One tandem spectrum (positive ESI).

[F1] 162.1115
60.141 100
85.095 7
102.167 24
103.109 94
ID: Ion formula probably C7H16NO3+. This scan alone may not settle the call. Much of the strong signal is not assigned to this ion. Retention time: 115 s.

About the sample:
Species: Homo sapiens
MS platform: LTQ Orbitrap Velos (Thermo Scientific)
Study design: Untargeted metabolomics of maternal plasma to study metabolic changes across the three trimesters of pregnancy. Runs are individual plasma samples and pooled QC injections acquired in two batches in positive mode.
Material: maternal plasma
Study: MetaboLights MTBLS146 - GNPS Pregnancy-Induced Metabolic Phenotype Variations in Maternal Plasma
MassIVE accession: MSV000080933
